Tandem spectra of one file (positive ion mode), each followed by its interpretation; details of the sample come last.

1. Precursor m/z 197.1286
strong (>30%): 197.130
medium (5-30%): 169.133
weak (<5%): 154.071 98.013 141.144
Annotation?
Likely formula C10H16N2O2 ([M+H]+, ion C10H17N2O2+). Estimated probability 0.78. RT = 3.1 min.
Peak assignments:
  169.133 C9H17N2O+
  197.130 C10H17N2O2+ (precursor)

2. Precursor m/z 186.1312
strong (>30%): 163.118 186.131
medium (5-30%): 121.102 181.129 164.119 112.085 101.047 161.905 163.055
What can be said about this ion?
Tentative composition C9H17N2O2+. What was isolated is the M+1 isotope of that ion. RT = 2.6 min

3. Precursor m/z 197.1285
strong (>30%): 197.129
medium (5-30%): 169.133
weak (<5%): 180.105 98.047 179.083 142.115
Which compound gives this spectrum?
Likely formula C10H16N2O2 ([M+H]+, ion C10H17N2O2+). Estimated probability 0.86. RT = 3.2 min.
Peak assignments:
  169.133 C9H17N2O+
  197.129 C10H17N2O2+ (precursor)

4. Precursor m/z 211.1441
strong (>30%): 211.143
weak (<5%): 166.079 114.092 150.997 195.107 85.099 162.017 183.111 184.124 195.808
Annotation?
Composition C11H19N2O2+; not identified further. A better scan would help confirm this. RT = 4.2 min

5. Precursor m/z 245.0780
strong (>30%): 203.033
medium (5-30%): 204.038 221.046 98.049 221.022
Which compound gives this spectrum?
Tentative composition C14H13O4+. A better scan would help confirm this. Estimated probability 0.78. RT = 2.0 min.
Peak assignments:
  203.033 C11H7O4+

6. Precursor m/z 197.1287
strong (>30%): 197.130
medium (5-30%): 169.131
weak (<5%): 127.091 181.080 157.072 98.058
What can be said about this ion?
Tentative composition C10H17N2O2+. RT = 3.7 min

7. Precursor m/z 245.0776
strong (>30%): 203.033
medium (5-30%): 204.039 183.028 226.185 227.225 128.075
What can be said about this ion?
Tentative composition C14H13O4+. A better scan would help confirm this. Estimated probability 0.71. RT = 2.1 min.
Peak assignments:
  203.033 C11H7O4+

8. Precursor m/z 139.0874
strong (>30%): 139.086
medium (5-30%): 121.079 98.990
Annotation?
Composition C7H11N2O+; not identified further. A better scan would help confirm this. RT = 3.1 min

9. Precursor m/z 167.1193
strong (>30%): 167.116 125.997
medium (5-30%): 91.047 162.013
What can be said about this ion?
Tentative composition C9H15N2O+. A better scan would help confirm this. RT = 2.2 min

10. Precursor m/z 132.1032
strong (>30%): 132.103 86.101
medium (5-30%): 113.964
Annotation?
Tentative composition C6H14NO2+. A better scan would help confirm this. RT = 2.7 min

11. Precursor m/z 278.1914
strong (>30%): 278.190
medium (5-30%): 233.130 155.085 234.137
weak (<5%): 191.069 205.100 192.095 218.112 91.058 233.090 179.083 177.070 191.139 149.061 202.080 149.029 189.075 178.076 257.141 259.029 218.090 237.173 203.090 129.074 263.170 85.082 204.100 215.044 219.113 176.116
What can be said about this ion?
Tentative composition C20H24N+. RT = 4.1 min

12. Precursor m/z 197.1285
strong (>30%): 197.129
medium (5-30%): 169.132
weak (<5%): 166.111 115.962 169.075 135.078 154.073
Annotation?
Tentative composition C10H17N2O2+. Estimated probability 0.51. RT = 3.4 min.
Peak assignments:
  169.132 C9H17N2O+
  197.129 C10H17N2O2+ (precursor)

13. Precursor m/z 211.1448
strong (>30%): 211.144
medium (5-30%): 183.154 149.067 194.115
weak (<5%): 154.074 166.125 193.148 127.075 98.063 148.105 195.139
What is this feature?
Tentative composition C11H19N2O2+. RT = 1.9 min

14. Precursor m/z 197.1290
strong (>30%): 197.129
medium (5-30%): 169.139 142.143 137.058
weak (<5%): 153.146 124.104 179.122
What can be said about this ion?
Tentative composition C10H17N2O2+. A better scan would help confirm this. RT = 4.4 min

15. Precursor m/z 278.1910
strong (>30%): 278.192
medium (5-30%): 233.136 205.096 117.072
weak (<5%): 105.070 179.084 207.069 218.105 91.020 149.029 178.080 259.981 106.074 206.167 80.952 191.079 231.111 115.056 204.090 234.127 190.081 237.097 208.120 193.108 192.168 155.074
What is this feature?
Tentative composition C20H24N+. RT = 4.2 min

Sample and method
MS platform: maXis
Study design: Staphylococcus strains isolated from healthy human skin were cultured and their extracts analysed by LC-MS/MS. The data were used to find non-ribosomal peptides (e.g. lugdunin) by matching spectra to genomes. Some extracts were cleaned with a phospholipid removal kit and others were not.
Run type: blank
Study: Staphylococcus healthy skin isolates
